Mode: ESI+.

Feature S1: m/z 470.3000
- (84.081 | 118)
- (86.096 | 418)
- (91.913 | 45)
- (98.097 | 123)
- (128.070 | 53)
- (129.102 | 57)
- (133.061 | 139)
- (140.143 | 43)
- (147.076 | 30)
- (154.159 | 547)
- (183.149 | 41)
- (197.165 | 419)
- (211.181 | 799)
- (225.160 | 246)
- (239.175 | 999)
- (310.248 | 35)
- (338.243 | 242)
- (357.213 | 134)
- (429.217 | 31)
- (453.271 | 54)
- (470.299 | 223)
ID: Low-mass fragments fit 154.159 C10H20N+, 98.097 C6H12N+, 86.096 C5H12N+, 84.081 C5H10N+. Possible markers: 86.096 (leucine or isoleucine immonium). Formula candidates: C27H40N3O4+ (score 0.48, explains 88%). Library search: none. Observed at 2.4 min.

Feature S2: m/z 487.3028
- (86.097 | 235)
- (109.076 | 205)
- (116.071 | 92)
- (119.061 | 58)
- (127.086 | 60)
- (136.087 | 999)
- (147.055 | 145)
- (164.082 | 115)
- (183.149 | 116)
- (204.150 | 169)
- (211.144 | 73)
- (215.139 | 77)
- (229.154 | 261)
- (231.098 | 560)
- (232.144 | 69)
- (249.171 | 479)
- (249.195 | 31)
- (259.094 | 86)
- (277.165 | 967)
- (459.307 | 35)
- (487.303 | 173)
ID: Low-mass fragments fit 136.087 C7H10N3+, 119.061 C7H7N2+, 116.071 C5H10NO2+, 109.076 C6H9N2+, 86.097 C5H12N+. Possible markers: 86.097 (leucine or isoleucine immonium). Formula candidates: C25H39N6O4+ (score 0.09, explains 100%). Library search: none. Observed at 2.5 min.

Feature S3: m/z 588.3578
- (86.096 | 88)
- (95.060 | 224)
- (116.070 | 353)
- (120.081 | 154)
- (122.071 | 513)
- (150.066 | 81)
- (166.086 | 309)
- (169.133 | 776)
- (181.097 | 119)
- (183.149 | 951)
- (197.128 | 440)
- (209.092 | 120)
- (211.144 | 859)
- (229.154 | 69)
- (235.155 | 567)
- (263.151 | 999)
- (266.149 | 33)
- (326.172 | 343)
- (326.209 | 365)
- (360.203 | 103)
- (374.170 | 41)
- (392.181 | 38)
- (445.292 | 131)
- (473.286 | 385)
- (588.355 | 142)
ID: Low-mass fragments fit 122.071 C6H8N3+, 120.081 C8H10N+, 116.070 C5H10NO2+, 95.060 C5H7N2+, 86.096 C5H12N+. Possible markers: 120.081 (phenylalanine immonium). No confident formula. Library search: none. Observed at 2.4 min.

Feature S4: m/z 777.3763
- (77.084 | 20)
- (91.909 | 26)
- (129.102 | 25) C6H13N2O+
- (155.043 | 21)
- (225.046 | 20)
- (235.069 | 30)
- (250.153 | 44)
- (252.096 | 105)
- (278.151 | 22)
- (319.174 | 169)
- (347.169 | 90)
- (348.154 | 109)
- (349.149 | 49)
- (365.179 | 174)
- (397.319 | 20)
- (403.480 | 23)
- (411.098 | 20)
- (462.233 | 397)
- (467.425 | 24)
- (549.229 | 38)
- (575.315 | 489)
- (590.601 | 25)
- (659.837 | 25)
- (664.293 | 108)
- (726.968 | 21)
- (777.375 | 999) precursor
ID: Best ion formula, uncertain: C33H54N8NaO12+. Observed at 2.5 min.

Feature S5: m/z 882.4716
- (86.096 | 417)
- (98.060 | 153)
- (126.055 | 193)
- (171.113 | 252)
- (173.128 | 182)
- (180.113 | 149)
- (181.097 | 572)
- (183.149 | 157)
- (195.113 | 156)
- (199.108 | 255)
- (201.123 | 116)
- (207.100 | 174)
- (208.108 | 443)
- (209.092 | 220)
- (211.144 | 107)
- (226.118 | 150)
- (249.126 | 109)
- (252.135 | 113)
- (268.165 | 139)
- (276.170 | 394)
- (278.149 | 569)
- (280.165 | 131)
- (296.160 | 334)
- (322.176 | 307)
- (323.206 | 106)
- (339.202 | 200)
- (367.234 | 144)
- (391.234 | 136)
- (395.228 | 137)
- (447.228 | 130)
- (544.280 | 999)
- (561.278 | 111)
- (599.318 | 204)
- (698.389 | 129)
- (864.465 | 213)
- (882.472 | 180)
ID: Low-mass fragments fit 173.128 C8H17N2O2+, 171.113 C8H15N2O2+, 126.055 C6H8NO2+, 98.060 C5H8NO+, 86.096 C5H12N+. Possible markers: 86.096 (leucine or isoleucine immonium). No confident formula. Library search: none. Observed at 2.5 min.

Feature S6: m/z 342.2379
- (84.081 | 194) C5H10N+
- (86.096 | 97) C5H12N+
- (98.096 | 30)
- (140.143 | 999) C9H18N+
- (155.085 | 45) C12H11+ loss of C5H21N3O4
- (169.170 | 38)
- (183.080 | 173) C13H11O+ loss of C4H21N3O3
- (183.149 | 134) C10H19N2O+ loss of C7H13NO3
- (197.165 | 263) C11H21N2O+ loss of C6H11NO3
- (225.091 | 44)
- (225.160 | 229) C12H21N2O2+ loss of C5H11NO2
- (229.155 | 463) C11H21N2O3+ loss of C6H11NO
- (243.170 | 31)
- (342.239 | 176) precursor
ID: C17H32N3O4+; most likely C17H31N3O4 as [M+H]+. No structure assigned. Likely class: Carboxylic acids and derivatives. Observed at 2.4 min.

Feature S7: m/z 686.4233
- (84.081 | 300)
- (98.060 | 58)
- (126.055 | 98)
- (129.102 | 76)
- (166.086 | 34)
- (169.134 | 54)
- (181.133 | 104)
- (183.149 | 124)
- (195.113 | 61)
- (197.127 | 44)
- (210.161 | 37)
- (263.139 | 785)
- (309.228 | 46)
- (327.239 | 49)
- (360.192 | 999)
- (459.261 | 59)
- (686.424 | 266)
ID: Low-mass fragments fit 169.134 C9H17N2O+, 98.060 C5H8NO+, 84.081 C5H10N+. Possible markers: 84.081 (lysine or pipecolate immonium). No confident formula. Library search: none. Observed at 2.4 min.

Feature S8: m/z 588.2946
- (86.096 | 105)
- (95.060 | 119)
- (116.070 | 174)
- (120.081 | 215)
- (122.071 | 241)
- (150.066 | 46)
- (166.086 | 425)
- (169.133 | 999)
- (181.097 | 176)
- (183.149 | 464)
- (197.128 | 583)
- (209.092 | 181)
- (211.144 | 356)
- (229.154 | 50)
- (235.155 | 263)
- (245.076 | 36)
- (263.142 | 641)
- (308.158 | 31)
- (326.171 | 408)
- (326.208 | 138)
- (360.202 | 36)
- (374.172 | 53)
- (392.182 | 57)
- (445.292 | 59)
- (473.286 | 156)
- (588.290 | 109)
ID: Low-mass fragments fit 122.071 C6H8N3+, 120.081 C8H10N+, 116.070 C5H10NO2+, 95.060 C5H7N2+, 86.096 C5H12N+. Possible markers: 120.081 (phenylalanine immonium). No confident formula. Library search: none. Observed at 2.5 min.

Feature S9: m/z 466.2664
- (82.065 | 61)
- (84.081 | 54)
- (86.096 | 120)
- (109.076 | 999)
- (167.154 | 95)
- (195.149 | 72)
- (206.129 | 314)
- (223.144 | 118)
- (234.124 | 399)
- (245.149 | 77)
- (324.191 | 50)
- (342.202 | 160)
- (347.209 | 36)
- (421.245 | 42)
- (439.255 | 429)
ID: Losses from the precursor: HCN to 439.255. Low-mass fragments fit 167.154 C10H19N2+, 109.076 C6H9N2+, 86.096 C5H12N+, 84.081 C5H10N+, 82.065 C5H8N+. Formula candidates: C22H36N5O6+ (score 0.17, explains 95%). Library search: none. Observed at 2.4 min.

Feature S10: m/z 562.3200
- (86.060 | 72) C4H8NO+
- (86.096 | 62) C5H12N+
- (120.081 | 83) C8H10N+
- (132.065 | 51) C5H10NO3+
- (138.053 | 21) C5H9NNaO2+
- (143.081 | 31) C6H11N2O2+
- (171.076 | 181) C7H11N2O3+
- (229.154 | 33) C11H21N2O3+
- (233.127 | 46)
- (251.137 | 31) C11H20N2NaO3+
- (256.165 | 29) C12H22N3O3+
- (261.123 | 50) C14H17N2O3+
- (284.160 | 79) C13H22N3O4+
- (302.183 | 19)
- (318.145 | 64) C16H20N3O4+
- (348.189 | 141)
- (387.238 | 13)
- (403.234 | 113)
- (415.219 | 13)
- (415.267 | 279)
- (431.229 | 55)
- (443.262 | 29) C22H36N4NaO4+ loss of C4H9NO3
- (461.273 | 240)
- (500.321 | 159) C25H43N5NaO4+ loss of CH2O3
- (518.292 | 29) C24H41N5NaO6+ loss of C2H4O
- (544.312 | 35) C26H43N5NaO6+ loss of H2O
- (562.322 | 999) precursor
ID: Tentatively CCC(C)C(N)C(=O)N1CCCC1C(=O)N1CCCC1C(=O)NC(CC(C)C)C(=O)NC(C(=O)O)C(C)O or a related isomer (C26H45N5O7, [M+Na]+). Observed at 2.4 min.
Structure candidates for C26H45N5O7 [M+Na]+, most likely first: CCC(C)C(N)C(=O)N1CCCC1C(=O)N1CCCC1C(=O)NC(CC(C)C)C(=O)NC(C(=O)O)C(C)O (0.25) | CCC(C)C(N)C(=O)N1CCCC1C(=O)N1CCCC1C(=O)NC(C(=O)NC(C(=O)O)C(C)O)C(C)CC (in silico) (0.05) | CC(C)CC(N)C(=O)N1CCCC1C(=O)N1CCCC1C(=O)NC(CC(C)C)C(=O)NC(C(=O)O)C(C)O (in silico) (0.03) | CCC(C)C(NC(=O)C1CCCN1C(=O)C1CCCN1C(=O)C(N)CC(C)C)C(=O)NC(C(=O)O)C(C)O (in silico) (0.03) | none of these (0.64)

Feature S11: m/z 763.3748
- (149.069 | 15) C6H10N2NaO+
- (359.205 | 31)
- (373.222 | 29)
- (415.217 | 12)
- (416.228 | 15)
- (439.196 | 15)
- (500.247 | 15)
- (506.273 | 219)
- (525.280 | 44)
- (527.294 | 41)
- (552.277 | 15)
- (583.309 | 29)
- (648.347 | 36)
- (649.330 | 145)
- (674.251 | 13)
- (674.363 | 314)
- (746.348 | 378) C36H49N7NaO9+ loss of NH3
- (763.375 | 999) precursor
ID: C36H52N8NaO9+; most likely C36H52N8O9 as [M+Na]+. No structure assigned. Observed at 2.4 min.
Structure candidates for C36H52N8O9 [M+Na]+, most likely first: CCC(C)C(NC(=O)C1CCCN1C(=O)CNC(=O)C1CCCN1C(=O)C(N)Cc1ccccc1)C(=O)N1CCCC1C(=O)NC(CC(N)=O)C(=O)O (0.30) | none of these (0.70)

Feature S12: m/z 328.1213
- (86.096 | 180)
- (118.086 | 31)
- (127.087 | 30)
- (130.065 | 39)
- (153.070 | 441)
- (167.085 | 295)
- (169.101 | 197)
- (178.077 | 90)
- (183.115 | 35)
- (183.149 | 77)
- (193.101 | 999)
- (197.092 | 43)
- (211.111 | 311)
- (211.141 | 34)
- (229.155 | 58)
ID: Low-mass fragments fit 169.101 C13H13+, 86.096 C5H12N+. Possible markers: 86.096 (leucine or isoleucine immonium). No confident formula. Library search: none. Observed at 2.4 min.

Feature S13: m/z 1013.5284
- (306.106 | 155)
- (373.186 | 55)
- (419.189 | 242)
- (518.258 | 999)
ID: Best ion formula, uncertain: C46H74N10NaO14+. Observed at 2.4 min.

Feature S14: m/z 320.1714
- (117.055 | 65) C5H9O3+
- (136.062 | 591) C5H6N5+ loss of C10H16O3
- (148.062 | 239) C6H6N5+ loss of C9H16O3
- (204.124 | 999) C10H14N5+ loss of C5H8O3
- (320.171 | 118) precursor
ID: C15H22N5O3+; most likely C15H21N5O3 as [M+H]+. No structure assigned. Observed at 2.5 min.
Structure candidates for C15H21N5O3 [M+H]+, most likely first: CC(C)=CCNc1ncnc2c1ncn2C1CC(O)C(CO)O1 (0.30) | 5  -Deoxy-deoxyzeatin riboside, CC(C)=CCNc1ncnc2c1ncn2C1OC(C)C(O)C1O (0.04) | none of these (0.66)

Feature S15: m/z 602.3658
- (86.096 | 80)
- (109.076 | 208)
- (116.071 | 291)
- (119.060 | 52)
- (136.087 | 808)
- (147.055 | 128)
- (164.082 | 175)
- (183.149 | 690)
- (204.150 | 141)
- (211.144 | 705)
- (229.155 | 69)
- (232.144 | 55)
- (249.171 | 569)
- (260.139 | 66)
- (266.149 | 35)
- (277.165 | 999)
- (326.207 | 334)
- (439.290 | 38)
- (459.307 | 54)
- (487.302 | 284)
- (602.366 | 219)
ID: Low-mass fragments fit 136.087 C7H10N3+, 119.060 C7H7N2+, 116.071 C5H10NO2+, 109.076 C6H9N2+, 86.096 C5H12N+. Formula candidates: C29H52N3O10+ (score 0.09, explains 100%). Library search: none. Observed at 2.5 min.

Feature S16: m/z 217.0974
- (100.039 | 999) C4H6NO2+ (piece *C(=O)CNC(C)=O)
- (118.065 | 481) C8H8N+ (piece *c1c[nH]c2ccccc12)
- (130.065 | 254) C9H8N+ indolylmethyl (quinolinium)
- (157.076 | 427) C10H9N2+ loss of C2H4O2
- (158.060 | 346) C10H8NO+ (piece *CC(=O)c1c[nH]c2ccccc12)
- (171.092 | 70) C11H11N2+ loss of CH2O2
- (172.112 | 79)
- (175.086 | 700) C10H11N2O+ loss of C2H2O
- (199.086 | 57) C12H11N2O+ loss of H2O
- (217.098 | 59) precursor
ID: [M+H]+ of C12H12N2O2, probably N-Acetyl-beta-oxotryptamine, CC(=O)NCC(=O)c1c[nH]c2ccccc12. Likely class: Indoles and derivatives. Observed at 2.4 min.
Structure candidates for C12H12N2O2 [M+H]+, most likely first: N-Acetyl-beta-oxotryptamine, CC(=O)NCC(=O)c1c[nH]c2ccccc12 (0.71) | N-[(1S)-1-(1H-indol-3-yl)-2-oxoethyl]acetamide, CC(=O)NC(C=O)c1c[nH]c2ccccc12 (0.04) | none of these (0.25)

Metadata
Species: Pseudomonas
Mass spectrometer: Q Exactive
Dataset: Fractions Pseudomonas
Repository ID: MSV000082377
